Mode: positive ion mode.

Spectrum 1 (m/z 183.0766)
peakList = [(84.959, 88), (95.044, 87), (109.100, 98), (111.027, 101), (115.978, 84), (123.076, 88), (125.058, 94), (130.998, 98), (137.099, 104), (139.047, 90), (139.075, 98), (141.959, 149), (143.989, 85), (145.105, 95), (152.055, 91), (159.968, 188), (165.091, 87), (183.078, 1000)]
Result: Tentative composition C6H16O4P+. This spectrum alone may not be enough to confirm it. It comes off at 2.7 min.

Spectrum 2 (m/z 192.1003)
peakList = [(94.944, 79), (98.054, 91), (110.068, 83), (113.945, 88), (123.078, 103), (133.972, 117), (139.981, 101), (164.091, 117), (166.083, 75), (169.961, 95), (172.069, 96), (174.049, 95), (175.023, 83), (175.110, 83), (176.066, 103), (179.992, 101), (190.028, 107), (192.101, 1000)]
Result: Tentative composition C11H14NO2+. A better scan would help confirm this. It comes off at 2.7 min.

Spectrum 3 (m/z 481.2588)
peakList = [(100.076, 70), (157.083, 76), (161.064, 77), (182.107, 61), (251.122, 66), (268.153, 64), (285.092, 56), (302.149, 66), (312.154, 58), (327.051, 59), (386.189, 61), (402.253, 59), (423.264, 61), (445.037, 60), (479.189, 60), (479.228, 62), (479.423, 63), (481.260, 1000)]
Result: Tentative composition C20H42NaO11+. Another ion of the same compound would help confirm this. It comes off at 2.7 min.

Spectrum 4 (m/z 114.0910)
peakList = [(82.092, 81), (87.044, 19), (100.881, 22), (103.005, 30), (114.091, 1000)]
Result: Ion formula C6H12NO+; adduct and structure open. It comes off at 2.7 min.

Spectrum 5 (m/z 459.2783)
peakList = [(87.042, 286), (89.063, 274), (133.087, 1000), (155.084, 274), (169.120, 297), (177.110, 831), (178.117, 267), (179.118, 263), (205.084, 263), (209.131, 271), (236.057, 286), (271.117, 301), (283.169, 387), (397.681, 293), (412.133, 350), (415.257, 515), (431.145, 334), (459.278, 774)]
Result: Ion formula C20H43O11+; adduct and structure open. A better scan would help confirm this. Much of the strong signal is not assigned to this ion. It comes off at 2.8 min.

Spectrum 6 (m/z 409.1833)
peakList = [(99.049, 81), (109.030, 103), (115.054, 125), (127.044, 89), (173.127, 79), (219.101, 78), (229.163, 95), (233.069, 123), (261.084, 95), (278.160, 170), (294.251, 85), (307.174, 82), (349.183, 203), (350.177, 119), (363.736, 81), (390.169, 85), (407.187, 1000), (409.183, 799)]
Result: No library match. No confident formula. Low-mass fragments fit 115.054 C9H7+. It comes off at 2.8 min.

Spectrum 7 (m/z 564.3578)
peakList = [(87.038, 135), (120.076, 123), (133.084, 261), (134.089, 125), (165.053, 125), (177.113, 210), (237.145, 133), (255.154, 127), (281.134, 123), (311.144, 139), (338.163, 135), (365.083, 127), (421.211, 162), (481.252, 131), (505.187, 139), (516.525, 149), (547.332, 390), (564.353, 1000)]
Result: Tentative composition C24H54NO13+. A better scan would help confirm this. Much of the strong signal is not assigned to this ion. It comes off at 2.8 min.

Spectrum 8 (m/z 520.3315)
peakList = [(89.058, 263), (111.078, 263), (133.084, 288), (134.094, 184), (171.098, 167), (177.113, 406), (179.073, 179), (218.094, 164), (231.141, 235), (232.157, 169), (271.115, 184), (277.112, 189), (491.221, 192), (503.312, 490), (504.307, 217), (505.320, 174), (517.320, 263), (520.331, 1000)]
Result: Tentative composition C22H50NO12+. A better scan would help confirm this. It comes off at 2.8 min.

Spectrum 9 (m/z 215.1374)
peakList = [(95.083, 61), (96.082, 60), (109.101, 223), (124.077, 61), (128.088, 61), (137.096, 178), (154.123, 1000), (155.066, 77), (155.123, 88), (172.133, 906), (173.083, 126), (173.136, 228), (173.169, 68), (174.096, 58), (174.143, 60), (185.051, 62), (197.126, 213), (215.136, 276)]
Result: Likely formula C10H18N2O3 ([M+H]+, ion C10H19N2O3+). A better scan would help confirm this. It comes off at 2.9 min.
Annotated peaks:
- 109.101 = C8H13+
- 137.096 = C9H13O+ (CH6N2O2 lost)
- 154.123 = C9H16NO+ (CH3NO2 lost)
- 172.133 = C9H18NO2+ (HNCO lost)
- 215.136 = C10H19N2O3+ precursor

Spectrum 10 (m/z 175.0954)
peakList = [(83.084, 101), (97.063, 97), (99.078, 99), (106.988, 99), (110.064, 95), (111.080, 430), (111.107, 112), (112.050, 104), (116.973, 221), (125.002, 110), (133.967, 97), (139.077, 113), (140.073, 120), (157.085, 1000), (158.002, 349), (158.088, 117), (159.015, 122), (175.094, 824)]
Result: Likely formula C8H14O4 ([M+H]+, ion C8H15O4+). It comes off at 2.9 min.

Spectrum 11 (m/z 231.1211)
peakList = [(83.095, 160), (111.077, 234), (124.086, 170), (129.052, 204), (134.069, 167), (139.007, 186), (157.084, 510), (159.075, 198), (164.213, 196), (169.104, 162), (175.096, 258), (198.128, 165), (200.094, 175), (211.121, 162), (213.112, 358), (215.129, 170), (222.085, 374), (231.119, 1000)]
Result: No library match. No confident formula. Precursor loses H2O to 213.112. It comes off at 2.9 min.

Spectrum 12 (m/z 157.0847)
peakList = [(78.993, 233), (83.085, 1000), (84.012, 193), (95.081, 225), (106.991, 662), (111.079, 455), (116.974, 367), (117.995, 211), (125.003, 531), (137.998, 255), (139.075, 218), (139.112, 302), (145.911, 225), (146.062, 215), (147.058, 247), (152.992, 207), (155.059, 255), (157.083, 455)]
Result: Tentative composition C8H13O3+. Much of the strong signal is not assigned to this ion. It comes off at 2.9 min.

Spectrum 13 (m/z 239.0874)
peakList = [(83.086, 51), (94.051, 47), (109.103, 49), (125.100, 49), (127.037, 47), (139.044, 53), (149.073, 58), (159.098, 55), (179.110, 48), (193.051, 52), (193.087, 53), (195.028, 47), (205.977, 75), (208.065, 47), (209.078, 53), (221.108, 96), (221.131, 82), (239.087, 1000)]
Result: Tentative composition C10H16NaO5+. Another ion of the same compound would help confirm this. It comes off at 2.9 min.

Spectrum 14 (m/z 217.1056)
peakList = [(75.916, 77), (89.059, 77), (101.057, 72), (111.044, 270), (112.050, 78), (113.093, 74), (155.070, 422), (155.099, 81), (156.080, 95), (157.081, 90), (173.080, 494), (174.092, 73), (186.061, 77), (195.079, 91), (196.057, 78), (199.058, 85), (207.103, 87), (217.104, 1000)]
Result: Tentative composition C9H14N4NaO+. It comes off at 2.9 min.

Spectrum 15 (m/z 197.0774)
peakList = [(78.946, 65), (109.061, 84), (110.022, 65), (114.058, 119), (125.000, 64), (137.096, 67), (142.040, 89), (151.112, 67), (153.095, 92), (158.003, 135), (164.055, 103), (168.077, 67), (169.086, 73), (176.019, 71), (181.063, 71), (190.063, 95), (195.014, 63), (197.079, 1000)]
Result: Ion formula C8H14NaO4+; adduct and structure open. Another ion of the same compound would help confirm this. It comes off at 2.9 min.

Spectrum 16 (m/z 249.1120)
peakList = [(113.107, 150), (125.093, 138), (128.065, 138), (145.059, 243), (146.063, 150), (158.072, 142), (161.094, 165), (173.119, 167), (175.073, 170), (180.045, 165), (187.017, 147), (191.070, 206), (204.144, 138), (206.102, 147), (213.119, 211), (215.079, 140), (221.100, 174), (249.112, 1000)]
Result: Tentative composition C14H17O4+. Much of the strong signal is not assigned to this ion. It comes off at 3.0 min.

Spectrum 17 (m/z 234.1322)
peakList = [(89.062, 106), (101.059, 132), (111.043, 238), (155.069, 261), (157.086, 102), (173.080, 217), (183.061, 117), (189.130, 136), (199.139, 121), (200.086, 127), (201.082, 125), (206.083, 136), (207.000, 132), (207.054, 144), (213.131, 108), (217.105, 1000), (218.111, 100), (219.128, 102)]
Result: Ion formula C10H20NO5+; adduct and structure open. It comes off at 3.0 min.

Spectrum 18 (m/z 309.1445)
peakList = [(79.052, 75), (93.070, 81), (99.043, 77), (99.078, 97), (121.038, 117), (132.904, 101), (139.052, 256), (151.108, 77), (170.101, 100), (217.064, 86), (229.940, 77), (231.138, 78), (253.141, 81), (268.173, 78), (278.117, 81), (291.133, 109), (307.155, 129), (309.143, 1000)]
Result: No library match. No confident formula. Precursor loses H2O to 291.133. Low-mass fragments fit 93.070 C7H9+. It comes off at 3.0 min.

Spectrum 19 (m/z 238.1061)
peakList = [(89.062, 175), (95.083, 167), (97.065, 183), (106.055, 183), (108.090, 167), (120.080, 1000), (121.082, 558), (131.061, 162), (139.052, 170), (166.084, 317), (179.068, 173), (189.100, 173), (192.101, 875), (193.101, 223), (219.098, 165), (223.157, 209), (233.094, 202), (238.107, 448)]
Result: [M+H]+ of C12H15NO4; a weak lead is N-lactoyl-phenylalanine, CC(O)C(=O)NC(Cc1ccccc1)C(=O)O or something close to it. Much of the strong signal is not assigned to this ion. It comes off at 3.1 min.

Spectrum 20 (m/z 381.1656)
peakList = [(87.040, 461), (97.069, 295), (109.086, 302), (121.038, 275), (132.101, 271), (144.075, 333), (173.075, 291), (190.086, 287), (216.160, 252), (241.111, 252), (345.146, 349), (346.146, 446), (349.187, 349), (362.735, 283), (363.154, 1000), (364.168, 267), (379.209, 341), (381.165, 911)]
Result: Tentative composition C21H26NaO5+. A better scan would help confirm this. Much of the strong signal is not assigned to this ion. It comes off at 3.1 min.

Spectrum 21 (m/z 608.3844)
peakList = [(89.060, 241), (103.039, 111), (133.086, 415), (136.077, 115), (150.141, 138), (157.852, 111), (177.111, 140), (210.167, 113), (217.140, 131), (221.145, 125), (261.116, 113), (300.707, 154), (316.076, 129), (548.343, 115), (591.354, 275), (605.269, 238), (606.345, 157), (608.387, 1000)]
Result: Tentative composition C26H58NO14+. It comes off at 3.1 min.

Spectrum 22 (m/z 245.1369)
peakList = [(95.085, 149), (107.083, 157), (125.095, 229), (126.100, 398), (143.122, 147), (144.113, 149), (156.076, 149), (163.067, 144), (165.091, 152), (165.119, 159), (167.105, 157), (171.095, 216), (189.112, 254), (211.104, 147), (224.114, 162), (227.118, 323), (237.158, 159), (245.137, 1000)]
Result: Ion formula C12H21O5+; adduct and structure open. A better scan would help confirm this. Much of the strong signal is not assigned to this ion. It comes off at 3.1 min.

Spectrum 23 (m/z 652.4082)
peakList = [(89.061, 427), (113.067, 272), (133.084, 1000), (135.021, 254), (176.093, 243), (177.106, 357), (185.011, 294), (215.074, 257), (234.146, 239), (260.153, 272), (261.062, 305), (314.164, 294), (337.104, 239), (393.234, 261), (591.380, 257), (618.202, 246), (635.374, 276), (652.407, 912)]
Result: Tentative composition C28H62NO15+. This spectrum alone may not be enough to confirm it. It comes off at 3.1 min.

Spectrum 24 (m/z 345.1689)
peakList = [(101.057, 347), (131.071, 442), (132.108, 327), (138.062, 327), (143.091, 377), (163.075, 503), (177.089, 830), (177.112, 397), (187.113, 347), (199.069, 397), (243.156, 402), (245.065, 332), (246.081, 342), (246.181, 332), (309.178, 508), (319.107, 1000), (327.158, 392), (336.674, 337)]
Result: Likely formula C20H24O5 ([M+H]+, ion C20H25O5+). Much of the strong signal is not assigned to this ion. It comes off at 3.2 min.

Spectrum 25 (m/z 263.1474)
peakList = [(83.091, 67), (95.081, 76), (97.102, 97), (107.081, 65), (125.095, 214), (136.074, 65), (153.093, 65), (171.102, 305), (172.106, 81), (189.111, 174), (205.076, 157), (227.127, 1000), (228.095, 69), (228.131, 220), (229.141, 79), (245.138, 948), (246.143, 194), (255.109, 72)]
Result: Tentative composition C12H23O6+. It comes off at 3.2 min.
Annotated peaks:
- 125.095 = C8H13O+
- 171.102 = C9H15O3+ (C3H8O3 lost)
- 189.111 = C9H17O4+ (C3H6O2 lost)
- 227.127 = C12H19O4+ (2 H2O lost)
- 245.138 = C12H21O5+ (H2O lost)

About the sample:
Organism: Homo sapiens
MS platform: maXis
Preparation in this study: Moist swabs (50% ethanol) extracted in ethanol-water 1:1; reverse phase C18 LC, positive electrospray on a maXis Impact HD QTOF; amitriptyline as internal standard.
Study design: Forensic study of skin chemistry from swabs of volunteers' hands (fingers and palm) and of their personal objects such as phones, keys and wallets. Samples come from many healthy volunteers, analysed by LC-MS/MS.
Extract: ethanol-water (1:1)
Method: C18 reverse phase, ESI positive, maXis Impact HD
Clinical group: healthy
Material: skin swab, palm
Project: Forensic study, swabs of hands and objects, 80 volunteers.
